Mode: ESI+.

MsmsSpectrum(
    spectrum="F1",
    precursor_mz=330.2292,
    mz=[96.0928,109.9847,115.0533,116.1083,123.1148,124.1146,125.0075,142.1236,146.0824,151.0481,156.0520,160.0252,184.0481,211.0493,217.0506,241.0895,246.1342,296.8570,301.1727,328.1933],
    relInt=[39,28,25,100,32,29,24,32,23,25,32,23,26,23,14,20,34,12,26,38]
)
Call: C17H32NO5+; most likely C17H31NO5 as [M+H]+. No structure assigned. A better scan would help confirm this. Observed at 188 s.
Assigned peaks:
- 115.0533 C9H7+
- 116.1083 C6H14NO+
- 123.1148 C9H15+
- 142.1236 C8H16NO+ loss of C9H16O4
- 146.0824 C6H12NO3+ loss of C11H20O2
- 160.0252 C5H6NO5+ loss of C12H26
- 246.1342 C11H20NO5+ loss of C6H12

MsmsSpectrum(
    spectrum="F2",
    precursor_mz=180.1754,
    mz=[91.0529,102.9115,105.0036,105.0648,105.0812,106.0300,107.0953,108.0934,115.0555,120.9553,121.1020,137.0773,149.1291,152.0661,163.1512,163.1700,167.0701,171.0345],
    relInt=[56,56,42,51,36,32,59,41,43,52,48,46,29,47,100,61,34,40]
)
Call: Ion formula probably C12H22N+. Some main peaks are unassigned, so the spectrum may be mixed. Observed at 185 s.

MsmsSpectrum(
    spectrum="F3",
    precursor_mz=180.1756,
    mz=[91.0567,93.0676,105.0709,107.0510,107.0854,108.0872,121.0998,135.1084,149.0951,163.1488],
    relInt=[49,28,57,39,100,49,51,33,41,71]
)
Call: Ion formula C12H22N+; adduct and structure open. Some main peaks are unassigned, so the spectrum may be mixed. Observed at 179 s.

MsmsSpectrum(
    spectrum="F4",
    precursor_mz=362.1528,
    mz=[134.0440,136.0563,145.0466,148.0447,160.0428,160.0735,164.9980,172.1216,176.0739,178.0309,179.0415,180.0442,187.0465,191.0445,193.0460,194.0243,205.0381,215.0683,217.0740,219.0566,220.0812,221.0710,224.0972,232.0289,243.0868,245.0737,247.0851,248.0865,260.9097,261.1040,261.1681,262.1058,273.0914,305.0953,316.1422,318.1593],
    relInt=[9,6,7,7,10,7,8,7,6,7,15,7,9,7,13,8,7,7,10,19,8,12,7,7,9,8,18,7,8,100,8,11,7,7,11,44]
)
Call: [M+H]+ of C18H20FN3O4, probably Levofloxacin, CC1COc2c(N3CCN(C)CC3)c(F)cc3c(=O)c(C(=O)O)cn1c23. Class: Quinolines and derivatives. Observed at 188 s.
Chance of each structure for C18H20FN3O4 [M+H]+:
- Levofloxacin, CC1COc2c(N3CCN(C)CC3)c(F)cc3c(=O)c(C(=O)O)cn1c23: 78%
- CC1C(C(=O)O)Oc2c(N3CCN(C)CC3)c(F)cc3c(=O)ccn1c23: 6%
- CC1COc2c(N3CCN(C)CC3)c(F)cn3c(=O)c(C(=O)O)cc1c23: 4%
- something else: 12%
Assigned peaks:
- 134.0440 C4H8NO4+
- 136.0563 C8H7FN+
- 160.0735 C10H10NO+
- 178.0309 C9H5FNO2+ loss of C9H16N2O2
- 205.0381 C10H6FN2O2+ loss of C8H15NO2
- 219.0566 C11H8FN2O2+ loss of C7H13NO2
- 221.0710 C11H10FN2O2+ loss of C7H11NO2
- 245.0737 C13H10FN2O2+ loss of C5H11NO2
- 273.0914 C16H14FO3+ loss of C2H7N3O
- 316.1422 C17H19FN3O2+ loss of CH2O2
- 318.1593 C17H21FN3O2+ loss of CO2

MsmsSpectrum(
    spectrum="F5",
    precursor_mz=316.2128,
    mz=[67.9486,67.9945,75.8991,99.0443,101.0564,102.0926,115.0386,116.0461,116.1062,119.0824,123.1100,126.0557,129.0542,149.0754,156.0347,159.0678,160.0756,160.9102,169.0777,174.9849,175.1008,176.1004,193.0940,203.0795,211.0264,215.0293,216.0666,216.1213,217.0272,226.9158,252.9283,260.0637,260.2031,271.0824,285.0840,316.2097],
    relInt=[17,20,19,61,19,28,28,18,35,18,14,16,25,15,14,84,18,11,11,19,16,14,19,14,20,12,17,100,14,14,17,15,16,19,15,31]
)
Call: Ion formula probably C16H30NO5+. A better scan would help confirm this. Observed at 174 s.
Chance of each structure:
- COC(=O)CCC(=O)OCCN1C(C)(C)CC(O)CC1(C)C as [M+H]+: 10%
- CCC=CC[N+](C)(CCOC)CCOC(=O)CCC(=O)OC as [M]+: 5%
- COC(=O)CCC(=O)OCCN1C(C)(C)CCC(O)C1(C)C as [M+H]+: 3%
- something else: 82%
Assigned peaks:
- 99.0443 C5H7O2+
- 102.0926 C5H12NO+
- 115.0386 C5H7O3+
- 116.1062 C6H14NO+
- 126.0557 C6H8NO2+ loss of C10H22O3
- 129.0542 C6H9O3+ loss of C10H21NO2
- 160.0756 C10H10NO+ loss of C6H20O4
- 216.1213 C10H18NO4+ loss of C6H12O
- 316.2097 precursor

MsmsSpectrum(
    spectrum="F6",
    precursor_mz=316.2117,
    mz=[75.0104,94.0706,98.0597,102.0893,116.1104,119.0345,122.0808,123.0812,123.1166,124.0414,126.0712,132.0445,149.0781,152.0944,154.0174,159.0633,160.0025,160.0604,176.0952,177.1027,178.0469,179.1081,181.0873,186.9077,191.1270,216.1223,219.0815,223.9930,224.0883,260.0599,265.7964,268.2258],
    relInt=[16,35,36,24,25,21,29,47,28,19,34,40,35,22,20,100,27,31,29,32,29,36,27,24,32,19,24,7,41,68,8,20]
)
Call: Ion formula probably C16H30NO5+. Observed at 172 s.

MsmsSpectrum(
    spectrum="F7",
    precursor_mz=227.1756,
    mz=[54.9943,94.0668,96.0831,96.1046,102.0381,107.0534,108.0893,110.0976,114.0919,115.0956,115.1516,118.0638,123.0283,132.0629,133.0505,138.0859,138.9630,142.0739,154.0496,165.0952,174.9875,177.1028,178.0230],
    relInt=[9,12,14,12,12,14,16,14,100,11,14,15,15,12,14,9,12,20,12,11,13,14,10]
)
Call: Ion formula C12H23N2O2+; adduct and structure open. A better scan would help confirm this. Some main peaks are unassigned, so the spectrum may be mixed. Observed at 158 s.

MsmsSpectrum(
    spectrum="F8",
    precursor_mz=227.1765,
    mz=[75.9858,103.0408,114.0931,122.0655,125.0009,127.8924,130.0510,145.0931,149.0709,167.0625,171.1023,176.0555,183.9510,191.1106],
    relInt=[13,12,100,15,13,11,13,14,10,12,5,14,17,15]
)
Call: Ion formula C12H23N2O2+; adduct and structure open. A better scan would help confirm this. Some main peaks are unassigned, so the spectrum may be mixed. Observed at 157 s.

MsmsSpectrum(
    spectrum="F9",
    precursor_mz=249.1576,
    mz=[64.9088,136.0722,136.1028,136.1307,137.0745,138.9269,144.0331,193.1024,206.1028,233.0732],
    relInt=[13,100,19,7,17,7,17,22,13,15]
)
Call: Ion formula C12H22N2NaO2+; adduct and structure open. A better scan would help confirm this. Observed at 162 s.
Assigned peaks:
- 136.0722 C6H11NNaO+ loss of C6H11NO

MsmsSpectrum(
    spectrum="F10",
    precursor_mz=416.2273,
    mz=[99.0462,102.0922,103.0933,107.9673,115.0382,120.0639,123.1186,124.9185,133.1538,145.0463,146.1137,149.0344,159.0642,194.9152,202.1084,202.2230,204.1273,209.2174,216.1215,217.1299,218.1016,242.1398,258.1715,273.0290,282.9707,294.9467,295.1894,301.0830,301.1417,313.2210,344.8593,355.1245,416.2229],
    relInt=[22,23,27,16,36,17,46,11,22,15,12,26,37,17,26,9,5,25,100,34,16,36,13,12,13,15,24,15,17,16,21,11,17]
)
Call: C20H34NO8+; most likely C20H33NO8 as [M+H]+. No structure assigned. A better scan would help confirm this. Observed at 189 s.
Chance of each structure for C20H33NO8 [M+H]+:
- COC(=O)CCC(=O)OCCN1C(C)(C)CC(OC(=O)CCC(=O)O)CC1(C)C (in silico): 16%
- something else: 84%
Assigned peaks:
- 102.0922 C5H12NO+
- 115.0382 C5H7O3+
- 120.0639 C4H10NO3+
- 159.0642 C7H11O4+
- 202.1084 C9H16NO4+
- 216.1215 C10H18NO4+
- 218.1016 C9H16NO5+ loss of C11H18O3
- 242.1398 C12H20NO4+ loss of C8H14O4
- 258.1715 C13H24NO4+ loss of C7H10O4
- 295.1894 C17H27O4+ loss of C3H7NO4
- 301.1417 C18H21O4+ loss of C2H13NO4
- 416.2229 precursor

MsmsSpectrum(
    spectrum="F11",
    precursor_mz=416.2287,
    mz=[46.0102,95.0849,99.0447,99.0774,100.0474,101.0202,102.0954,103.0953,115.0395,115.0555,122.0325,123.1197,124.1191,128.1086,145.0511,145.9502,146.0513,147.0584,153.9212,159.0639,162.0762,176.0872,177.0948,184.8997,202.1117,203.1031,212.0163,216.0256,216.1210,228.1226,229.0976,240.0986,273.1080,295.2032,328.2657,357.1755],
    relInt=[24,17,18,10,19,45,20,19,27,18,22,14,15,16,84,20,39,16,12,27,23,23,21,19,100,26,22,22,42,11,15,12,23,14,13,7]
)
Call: Ion formula C20H34NO8+; adduct and structure open. A better scan would help confirm this. Some main peaks are unassigned, so the spectrum may be mixed. Observed at 191 s.

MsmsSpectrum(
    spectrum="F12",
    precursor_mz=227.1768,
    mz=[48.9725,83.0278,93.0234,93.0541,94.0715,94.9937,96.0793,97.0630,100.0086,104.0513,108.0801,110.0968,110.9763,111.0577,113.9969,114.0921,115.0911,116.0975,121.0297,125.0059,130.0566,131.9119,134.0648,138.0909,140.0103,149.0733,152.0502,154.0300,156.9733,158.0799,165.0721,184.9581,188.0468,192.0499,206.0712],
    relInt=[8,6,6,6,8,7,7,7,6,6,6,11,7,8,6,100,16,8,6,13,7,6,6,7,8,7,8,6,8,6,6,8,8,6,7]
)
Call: Ion formula C12H23N2O2+; adduct and structure open. A better scan would help confirm this. Observed at 160 s.
Assigned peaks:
- 96.0793 C6H10N+ loss of C6H13NO2
- 97.0630 C6H9O+ loss of C6H14N2O
- 108.0801 C7H10N+ loss of C5H13NO2
- 110.0968 C7H12N+ loss of C5H11NO2
- 114.0921 C6H12NO+ loss of C6H11NO
- 121.0297 C7H5O2+ loss of C5H18N2
- 138.0909 C8H12NO+ loss of C4H11NO

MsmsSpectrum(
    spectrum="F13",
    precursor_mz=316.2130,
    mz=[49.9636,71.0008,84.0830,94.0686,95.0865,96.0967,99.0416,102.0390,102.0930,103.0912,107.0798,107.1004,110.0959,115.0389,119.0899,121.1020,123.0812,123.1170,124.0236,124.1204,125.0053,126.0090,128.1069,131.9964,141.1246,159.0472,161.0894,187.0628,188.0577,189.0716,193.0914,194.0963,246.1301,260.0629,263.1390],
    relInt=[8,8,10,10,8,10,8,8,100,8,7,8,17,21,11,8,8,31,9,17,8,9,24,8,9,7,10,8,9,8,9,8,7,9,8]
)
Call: Ion formula probably C16H30NO5+. A better scan would help confirm this. Some main peaks are unassigned, so the spectrum may be mixed. Observed at 180 s.

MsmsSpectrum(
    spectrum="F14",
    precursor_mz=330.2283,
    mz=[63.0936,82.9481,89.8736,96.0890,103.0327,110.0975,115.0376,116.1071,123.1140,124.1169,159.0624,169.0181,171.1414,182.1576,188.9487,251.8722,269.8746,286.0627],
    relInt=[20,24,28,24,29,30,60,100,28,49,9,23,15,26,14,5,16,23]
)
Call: Ion formula C17H32NO5+; adduct and structure open. A better scan would help confirm this. Some main peaks are unassigned, so the spectrum may be mixed. Observed at 190 s.

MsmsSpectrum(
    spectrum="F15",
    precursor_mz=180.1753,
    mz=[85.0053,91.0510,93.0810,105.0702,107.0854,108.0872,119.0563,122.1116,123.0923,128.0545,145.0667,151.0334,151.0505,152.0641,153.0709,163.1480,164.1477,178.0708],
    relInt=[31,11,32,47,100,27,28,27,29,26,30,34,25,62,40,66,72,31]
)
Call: Ion formula C12H22N+; adduct and structure open. Some main peaks are unassigned, so the spectrum may be mixed. Observed at 187 s.

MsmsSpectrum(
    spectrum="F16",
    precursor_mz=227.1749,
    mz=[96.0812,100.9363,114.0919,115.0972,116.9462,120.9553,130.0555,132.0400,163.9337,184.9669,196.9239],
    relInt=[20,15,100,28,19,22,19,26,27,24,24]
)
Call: Ion formula C12H23N2O2+; adduct and structure open. A better scan would help confirm this. Some main peaks are unassigned, so the spectrum may be mixed. Observed at 156 s.

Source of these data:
Acquired on: maXis
Run type: standard
Extract: methanol
Dose: 10 µM
Project: NIH Pharmacologically Active Library
Accession: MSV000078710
